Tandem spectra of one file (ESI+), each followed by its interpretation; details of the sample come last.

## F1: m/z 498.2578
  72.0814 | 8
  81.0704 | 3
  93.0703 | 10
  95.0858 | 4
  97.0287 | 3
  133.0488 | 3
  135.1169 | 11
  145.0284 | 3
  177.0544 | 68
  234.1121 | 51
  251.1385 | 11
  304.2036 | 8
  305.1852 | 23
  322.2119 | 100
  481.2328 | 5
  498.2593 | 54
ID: Tentatively COc1cc(C=CC(=O)NCCCCN(CCCN)C(=O)C=Cc2ccc(O)c(OC)c2)ccc1O or a related isomer (C27H35N3O6, [M+H]+). A better scan would help confirm this. Estimated probability 0.51. RT 4.2 min.
Possible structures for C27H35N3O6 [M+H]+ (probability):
  0.13 Di-feruloyl-spermidine, COc1cc(C=CC(=O)NCCCCNCCCNC(=O)C=Cc2ccc(O)c(OC)c2)ccc1O
  0.08 COc1cc(C=CC(=O)NCCCCN(CCCN)C(=O)C=Cc2ccc(O)c(OC)c2)ccc1O
  0.07 COc1cc(C=CC(=O)NCCCN(CCCCN)C(=O)C=Cc2ccc(O)c(OC)c2)ccc1O
  0.72 other
Peaks:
  72.0814: C4H10N+
  93.0703: C7H9+
  135.1169: C10H15+
  177.0544: C10H9O3+
  234.1121: C13H16NO3+
  251.1385: C13H19N2O3+
  305.1852: C17H25N2O3+
  322.2119: C17H28N3O3+
  481.2328: C27H33N2O6+ loss of NH3
  498.2593: C27H36N3O6+ (precursor)

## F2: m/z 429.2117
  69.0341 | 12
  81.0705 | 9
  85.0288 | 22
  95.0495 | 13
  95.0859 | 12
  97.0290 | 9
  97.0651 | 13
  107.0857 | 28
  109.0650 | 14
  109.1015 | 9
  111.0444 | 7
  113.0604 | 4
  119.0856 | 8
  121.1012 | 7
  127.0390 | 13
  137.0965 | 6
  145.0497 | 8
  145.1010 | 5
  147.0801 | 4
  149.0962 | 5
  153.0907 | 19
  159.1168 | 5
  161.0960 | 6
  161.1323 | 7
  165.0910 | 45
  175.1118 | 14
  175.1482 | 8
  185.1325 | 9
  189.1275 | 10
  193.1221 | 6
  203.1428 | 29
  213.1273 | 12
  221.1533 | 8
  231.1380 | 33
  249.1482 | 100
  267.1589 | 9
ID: Likely formula C21H32O9 ([M+H]+, ion C21H33O9+). Estimated probability 0.89. RT 4.2 min.
Peaks:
  69.0341: C4H5O+
  81.0705: C6H9+
  85.0288: C4H5O2+
  95.0495: C6H7O+
  95.0859: C7H11+
  97.0290: C5H5O2+
  97.0651: C6H9O+
  107.0857: C8H11+
  109.0650: C7H9O+
  109.1015: C8H13+
  111.0444: C6H7O2+
  113.0604: C6H9O2+
  119.0856: C9H11+
  121.1012: C9H13+
  127.0390: C6H7O3+
  137.0965: C9H13O+
  145.0497: C6H9O4+
  145.1010: C11H13+
  147.0801: C10H11O+
  149.0962: C10H13O+
  153.0907: C9H13O2+
  159.1168: C12H15+
  161.0960: C11H13O+
  161.1323: C12H17+
  165.0910: C10H13O2+
  175.1118: C12H15O+
  175.1482: C13H19+
  185.1325: C14H17+
  189.1275: C13H17O+
  193.1221: C12H17O2+
  203.1428: C14H19O+
  213.1273: C15H17O+
  221.1533: C14H21O2+
  231.1380: C15H19O2+
  249.1482: C15H21O3+
  267.1589: C15H23O4+

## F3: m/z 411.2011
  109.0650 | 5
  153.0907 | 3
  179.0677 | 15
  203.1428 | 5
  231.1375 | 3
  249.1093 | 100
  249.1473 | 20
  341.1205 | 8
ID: The ion is C21H31O8+. A better scan would help confirm this. Some main peaks are unassigned, so the spectrum may be mixed. RT 4.2 min.

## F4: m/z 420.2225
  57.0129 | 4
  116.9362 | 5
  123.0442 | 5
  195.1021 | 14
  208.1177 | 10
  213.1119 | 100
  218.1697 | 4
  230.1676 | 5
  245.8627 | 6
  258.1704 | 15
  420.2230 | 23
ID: Likely formula C19H30O9 ([M+NH4]+, ion C19H34NO9+). A better scan would help confirm this. Estimated probability 0.92. RT 4.3 min.
Peaks:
  123.0442: C7H7O2+
  195.1021: C11H15O3+
  208.1177: C8H18NO5+
  213.1119: C11H17O4+
  258.1704: C13H24NO4+
  420.2230: C19H34NO9+ (precursor)

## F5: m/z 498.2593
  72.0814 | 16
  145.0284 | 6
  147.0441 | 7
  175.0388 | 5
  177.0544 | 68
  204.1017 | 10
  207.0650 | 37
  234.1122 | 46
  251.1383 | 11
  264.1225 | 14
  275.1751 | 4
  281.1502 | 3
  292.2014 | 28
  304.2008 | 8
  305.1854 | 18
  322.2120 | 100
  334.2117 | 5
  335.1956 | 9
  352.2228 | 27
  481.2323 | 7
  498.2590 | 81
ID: Tentatively COc1cc(C=CC(=O)NCCCCN(CCCN)C(=O)C=Cc2ccc(O)c(OC)c2)ccc1O or a related isomer (C27H35N3O6, [M+H]+). Estimated probability 0.52. RT 4.3 min.
Possible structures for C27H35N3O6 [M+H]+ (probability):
  0.15 Di-feruloyl-spermidine, COc1cc(C=CC(=O)NCCCCNCCCNC(=O)C=Cc2ccc(O)c(OC)c2)ccc1O
  0.09 COc1cc(C=CC(=O)NCCCCN(CCCN)C(=O)C=Cc2ccc(O)c(OC)c2)ccc1O
  0.08 COc1cc(C=CC(=O)NCCCN(CCCCN)C(=O)C=Cc2ccc(O)c(OC)c2)ccc1O
  0.68 other
Peaks:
  72.0814: C4H10N+
  145.0284: C9H5O2+
  147.0441: C9H7O2+
  175.0388: C10H7O3+
  177.0544: C10H9O3+
  204.1017: C12H14NO2+
  207.0650: C11H11O4+
  234.1122: C13H16NO3+
  251.1383: C13H19N2O3+
  264.1225: C14H18NO4+
  275.1751: C16H23N2O2+
  292.2014: C16H26N3O2+
  304.2008: C17H26N3O2+
  305.1854: C17H25N2O3+
  322.2120: C17H28N3O3+
  334.2117: C18H28N3O3+
  335.1956: C18H27N2O4+
  352.2228: C18H30N3O4+
  481.2323: C27H33N2O6+ loss of NH3
  498.2590: C27H36N3O6+ (precursor)

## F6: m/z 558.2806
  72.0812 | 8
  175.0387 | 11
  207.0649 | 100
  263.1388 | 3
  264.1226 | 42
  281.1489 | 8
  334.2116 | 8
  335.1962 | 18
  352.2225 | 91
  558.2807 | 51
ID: Tentatively N(1),N(8)-bis(sinapoyl)-spermidine, COc1cc(C=CC(=O)NCCCCNCCCNC(=O)C=Cc2cc(OC)c(O)c(OC)c2)cc(OC)c1O (C29H39N3O8, [M+H]+). Estimated probability 0.54. RT 4.3 min.
Possible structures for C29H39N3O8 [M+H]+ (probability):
  0.54 N(1),N(8)-bis(sinapoyl)-spermidine, COc1cc(C=CC(=O)NCCCCNCCCNC(=O)C=Cc2cc(OC)c(O)c(OC)c2)cc(OC)c1O
  0.11 COc1cc(C=CC(=O)NCCCCN(CCCN)C(=O)C=Cc2cc(OC)c(O)c(OC)c2)cc(OC)c1O
  0.09 COc1cc(C=CC(=O)NCCCN(CCCCN)C(=O)C=Cc2cc(OC)c(O)c(OC)c2)cc(OC)c1O
  0.26 other
Peaks:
  72.0812: C4H10N+
  175.0387: C10H7O3+
  207.0649: C11H11O4+
  264.1226: C14H18NO4+
  281.1489: C14H21N2O4+
  334.2116: C18H28N3O3+
  335.1962: C18H27N2O4+
  352.2225: C18H30N3O4+
  558.2807: C29H40N3O8+ (precursor)

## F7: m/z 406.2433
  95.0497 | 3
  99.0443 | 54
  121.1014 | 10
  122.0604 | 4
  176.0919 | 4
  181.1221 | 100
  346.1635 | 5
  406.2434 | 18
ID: Likely formula C19H32O8 ([M+NH4]+, ion C19H36NO8+). A better scan would help confirm this. Estimated probability 0.91. RT 4.3 min.
Peaks:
  99.0443: C5H7O2+
  121.1014: C9H13+
  176.0919: C7H14NO4+
  181.1221: C11H17O2+
  406.2434: C19H36NO8+ (precursor)

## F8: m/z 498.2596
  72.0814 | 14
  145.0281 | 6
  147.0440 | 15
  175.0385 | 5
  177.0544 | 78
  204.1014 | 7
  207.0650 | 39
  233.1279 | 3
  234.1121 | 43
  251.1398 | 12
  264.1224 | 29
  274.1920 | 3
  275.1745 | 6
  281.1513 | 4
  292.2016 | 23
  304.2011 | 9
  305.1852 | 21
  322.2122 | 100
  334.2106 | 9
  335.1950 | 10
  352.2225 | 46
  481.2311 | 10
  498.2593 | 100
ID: Tentatively COc1cc(C=CC(=O)NCCCCN(CCCN)C(=O)C=Cc2ccc(O)c(OC)c2)ccc1O or a related isomer (C27H35N3O6, [M+H]+). Estimated probability 0.52. RT 4.3 min.
Possible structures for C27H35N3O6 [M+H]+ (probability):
  0.15 Di-feruloyl-spermidine, COc1cc(C=CC(=O)NCCCCNCCCNC(=O)C=Cc2ccc(O)c(OC)c2)ccc1O
  0.09 COc1cc(C=CC(=O)NCCCCN(CCCN)C(=O)C=Cc2ccc(O)c(OC)c2)ccc1O
  0.08 COc1cc(C=CC(=O)NCCCN(CCCCN)C(=O)C=Cc2ccc(O)c(OC)c2)ccc1O
  0.68 other
Peaks:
  72.0814: C4H10N+
  145.0281: C9H5O2+
  147.0440: C9H7O2+
  175.0385: C10H7O3+
  177.0544: C10H9O3+
  204.1014: C12H14NO2+
  207.0650: C11H11O4+
  234.1121: C13H16NO3+
  251.1398: C13H19N2O3+
  264.1224: C14H18NO4+
  275.1745: C16H23N2O2+
  292.2016: C16H26N3O2+
  304.2011: C17H26N3O2+
  305.1852: C17H25N2O3+
  322.2122: C17H28N3O3+
  352.2225: C18H30N3O4+
  498.2593: C27H36N3O6+ (precursor)

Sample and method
Organism: Aglaonema commutatum
Acquired on: Orbitrap Fusion
Setting: botanical garden, adult live plants
Material: flower
Data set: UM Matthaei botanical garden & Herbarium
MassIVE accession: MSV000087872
